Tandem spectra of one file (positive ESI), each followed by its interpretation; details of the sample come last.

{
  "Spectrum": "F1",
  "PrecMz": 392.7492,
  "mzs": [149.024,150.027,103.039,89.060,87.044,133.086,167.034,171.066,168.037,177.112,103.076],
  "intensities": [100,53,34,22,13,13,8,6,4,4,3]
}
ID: By mass alone: 171.066 C8H11O4+, 133.086 C6H13O3+, 103.039 C4H7O3+, 89.060 C4H9O2+, 87.044 C4H7O2+. No confident formula. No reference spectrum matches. Retention time: 296 s.

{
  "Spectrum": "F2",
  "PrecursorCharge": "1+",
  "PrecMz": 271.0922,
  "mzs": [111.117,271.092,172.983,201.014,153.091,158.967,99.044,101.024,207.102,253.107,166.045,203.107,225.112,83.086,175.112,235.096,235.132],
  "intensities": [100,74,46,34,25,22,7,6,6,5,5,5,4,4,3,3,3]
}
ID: Likely metal adduct ion. Confidence 0.57. Retention time: 312 s.

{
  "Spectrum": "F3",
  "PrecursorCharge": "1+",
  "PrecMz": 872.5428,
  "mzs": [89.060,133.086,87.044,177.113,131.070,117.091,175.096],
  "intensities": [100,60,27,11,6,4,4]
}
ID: Likely OCCOCCOCCOCCOCCOCCOCCOCCOCCOCCOCCOCCOCCOCCOCCOCCOCCOCCOCCO (C38H78O20, [M+NH4]+). Likely class: Organooxygen compounds. Confidence 0.73. Retention time: 308 s.
Peaks:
- 177.113 C8H17O4+ from *CCOCCOCCOCCO
- 133.086 C6H13O3+ from *CCOCCOCCO
- 131.070 C6H11O3+
- 117.091 C6H13O2+
- 89.060 C4H9O2+ from *CCOCCO
- 87.044 C4H7O2+
Ranked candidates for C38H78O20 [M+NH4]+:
- OCCOCCOCCOCCOCCOCCOCCOCCOCCOCCOCCOCCOCCOCCOCCOCCOCCOCCOCCO, p=73%
- other, p=27%

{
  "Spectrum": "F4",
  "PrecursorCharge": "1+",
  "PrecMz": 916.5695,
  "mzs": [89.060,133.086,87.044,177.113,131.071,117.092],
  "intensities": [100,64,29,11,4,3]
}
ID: Likely OCCOCCOCCOCCOCCOCCOCCOCCOCCOCCOCCOCCOCCOCCOCCOCCOCCOCCOCCOCCO (C40H82O21, [M+NH4]+). Likely class: Organooxygen compounds. Confidence 0.77. Retention time: 313 s.
Peaks:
- 177.113 C8H17O4+ from *CCOCCOCCOCCO
- 133.086 C6H13O3+ from *CCOCCOCCO
- 131.071 C6H11O3+
- 89.060 C4H9O2+ from *CCOCCO
- 87.044 C4H7O2+
Ranked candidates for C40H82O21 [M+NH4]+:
- OCCOCCOCCOCCOCCOCCOCCOCCOCCOCCOCCOCCOCCOCCOCCOCCOCCOCCOCCOCCO, p=77%
- other, p=23%

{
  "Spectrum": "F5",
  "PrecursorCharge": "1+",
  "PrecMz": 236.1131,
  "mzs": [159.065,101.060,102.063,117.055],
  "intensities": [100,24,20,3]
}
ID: Likely triacetin, CC(=O)OCC(COC(C)=O)OC(C)=O (C9H14O6, [M+NH4]+). Confidence 0.73. Retention time: 301 s.
Peaks:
- 159.065 C7H11O4+ (C2H7NO2 lost)
- 101.060 C5H9O2+ (C4H9NO4 lost)
Ranked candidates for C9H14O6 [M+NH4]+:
- triacetin, CC(=O)OCC(COC(C)=O)OC(C)=O, p=73%
- 1,1-diacetyloxypropan-2-yl acetate, CC(=O)OC(C)C(OC(C)=O)OC(C)=O, p=6%
- other, p=21%

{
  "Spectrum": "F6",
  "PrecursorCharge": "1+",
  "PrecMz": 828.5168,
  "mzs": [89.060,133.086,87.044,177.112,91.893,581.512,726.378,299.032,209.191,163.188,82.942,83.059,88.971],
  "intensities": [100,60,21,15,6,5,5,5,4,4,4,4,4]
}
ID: [M+NH4]+ of C36H74O19; best candidate, uncertain: OCCOCCOCCOCCOCCOCCOCCOCCOCCOCCOCCOCCOCCOCCOCCOCCOCCOCCO. Likely class: Organooxygen compounds. Confidence 0.68. Retention time: 303 s.
Peaks:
- 209.191 C14H25O+
- 177.112 C8H17O4+
- 133.086 C6H13O3+
- 89.060 C4H9O2+
- 87.044 C4H7O2+
Ranked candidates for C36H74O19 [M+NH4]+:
- OCCOCCOCCOCCOCCOCCOCCOCCOCCOCCOCCOCCOCCOCCOCCOCCOCCOCCO, p=68%
- other, p=32%

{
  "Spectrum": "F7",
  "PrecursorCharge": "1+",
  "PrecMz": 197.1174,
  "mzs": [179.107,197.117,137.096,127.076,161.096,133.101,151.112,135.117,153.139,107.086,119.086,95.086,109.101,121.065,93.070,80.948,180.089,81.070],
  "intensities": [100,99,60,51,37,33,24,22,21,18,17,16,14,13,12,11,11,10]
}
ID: [M+H]+ of C11H16O3; best candidate, uncertain: Loliolide, CC1(C)CC(O)CC2(C)OC(=O)C=C12. Likely class: Benzofurans. Confidence 0.66. Retention time: 304 s.
Peaks:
- 197.117 precursor
- 179.107 C11H15O2+ (H2O lost)
- 161.096 C11H13O+ (2 H2O lost)
- 151.112 C10H15O+ (CH2O2 lost)
- 137.096 C9H13O+ (C2H4O2 lost)
- 135.117 C10H15+ (CH2O3 lost)
- 133.101 C10H13+ (CH2O2 + H2O lost)
- 127.076 C7H11O2+ (C4H6O lost)
- 121.065 C8H9O+ (C3H8O2 lost)
- 119.086 C9H11+ (C2H6O3 lost)
- 109.101 C8H13+ (C3H4O3 lost)
- 107.086 C8H11+ (C3H6O3 lost)
- 95.086 C7H11+ (C4H6O3 lost)
- 93.070 C7H9+ (C4H8O3 lost)
- 81.070 C6H9+ (C5H8O3 lost)
Ranked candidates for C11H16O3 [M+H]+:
- Loliolide, CC1(C)CC(O)CC2(C)OC(=O)C=C12, p=66%
- other, p=34%

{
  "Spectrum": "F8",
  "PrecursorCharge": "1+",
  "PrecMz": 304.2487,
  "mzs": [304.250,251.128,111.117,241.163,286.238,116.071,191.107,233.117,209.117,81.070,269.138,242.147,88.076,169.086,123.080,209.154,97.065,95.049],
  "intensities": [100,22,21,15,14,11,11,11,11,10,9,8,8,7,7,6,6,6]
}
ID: Neutral losses: H2O to 286.238. By mass alone: 116.071 C5H10NO2+, 111.117 C8H15+, 97.065 C6H9O+, 95.049 C6H7O+, 88.076 C4H10NO+, 81.070 C6H9+. No confident formula. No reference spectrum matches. Retention time: 318 s.

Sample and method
Source given for the study: Ocean Environmental Samples
Acquired on: Q Exactive
Method: Q Exactive
Study: 220420 EcoHABMBARI0421 EnvMetabOrbi
Tags: Ocean
